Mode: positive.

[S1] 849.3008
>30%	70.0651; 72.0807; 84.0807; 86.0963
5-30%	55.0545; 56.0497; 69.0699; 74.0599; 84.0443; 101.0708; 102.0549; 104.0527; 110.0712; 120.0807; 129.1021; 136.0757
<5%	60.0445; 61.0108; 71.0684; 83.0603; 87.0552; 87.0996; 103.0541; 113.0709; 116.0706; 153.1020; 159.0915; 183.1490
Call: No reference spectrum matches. Formula: undetermined. By mass alone: 136.0757 C8H10NO+, 110.0712 C5H8N3+, 102.0549 C4H8NO2+, 101.0708 C4H9N2O+, 86.0963 C5H12N+, 84.0807 C5H10N+, 84.0443 C4H6NO+, 74.0599 C3H8NO+, 72.0807 C4H10N+, 70.0651 C4H8N+, 69.0699 C5H9+, 56.0497 C3H6N+, 55.0545 C4H7+. Possible markers: 110.0712 (histidine immonium), 86.0963 (leucine or isoleucine immonium), 84.0807 (lysine or pipecolate immonium). Observed at 5.2 min.

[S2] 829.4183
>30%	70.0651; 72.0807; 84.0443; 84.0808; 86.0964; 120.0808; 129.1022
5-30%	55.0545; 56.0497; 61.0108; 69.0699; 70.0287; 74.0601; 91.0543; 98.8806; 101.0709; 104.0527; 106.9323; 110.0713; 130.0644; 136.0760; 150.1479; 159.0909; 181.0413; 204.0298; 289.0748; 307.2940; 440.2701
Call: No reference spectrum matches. Formula: undetermined. By mass alone: 159.0909 C10H11N2+, 136.0760 C8H10NO+, 130.0644 C9H8N+, 110.0713 C5H8N3+, 101.0709 C4H9N2O+, 91.0543 C7H7+, 86.0964 C5H12N+, 84.0808 C5H10N+, 84.0443 C4H6NO+, 74.0601 C3H8NO+, 72.0807 C4H10N+, 70.0651 C4H8N+, 70.0287 C3H4NO+, 69.0699 C5H9+, 56.0497 C3H6N+, 55.0545 C4H7+. Possible markers: 136.0760 (tyrosine immonium), 110.0713 (histidine immonium), 86.0964 (leucine or isoleucine immonium). Observed at 5.2 min.

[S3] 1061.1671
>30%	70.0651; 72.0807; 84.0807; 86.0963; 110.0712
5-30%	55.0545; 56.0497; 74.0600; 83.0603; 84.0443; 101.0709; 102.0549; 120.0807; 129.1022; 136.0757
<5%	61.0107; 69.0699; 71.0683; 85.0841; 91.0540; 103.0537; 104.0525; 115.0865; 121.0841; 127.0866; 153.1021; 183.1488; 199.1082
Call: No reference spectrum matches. Formula: undetermined. By mass alone: 136.0757 C8H10NO+, 110.0712 C5H8N3+, 102.0549 C4H8NO2+, 101.0709 C4H9N2O+, 86.0963 C5H12N+, 84.0807 C5H10N+, 84.0443 C4H6NO+, 83.0603 C4H7N2+, 74.0600 C3H8NO+, 72.0807 C4H10N+, 70.0651 C4H8N+, 56.0497 C3H6N+, 55.0545 C4H7+. Possible markers: 110.0712 (histidine immonium), 86.0963 (leucine or isoleucine immonium), 84.0807 (lysine or pipecolate immonium). Observed at 5.2 min.

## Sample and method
Sample origin: Mus musculus
MS platform: Q Exactive
Study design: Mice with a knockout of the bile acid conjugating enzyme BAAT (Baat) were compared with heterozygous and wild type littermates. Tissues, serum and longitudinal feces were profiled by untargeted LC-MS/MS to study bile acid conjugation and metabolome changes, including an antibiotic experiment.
Sample metadata: material: liver; genotype: Baat knockout; extract: 70% methanol
Study: BAAT knockout mouse metabolome
Accession: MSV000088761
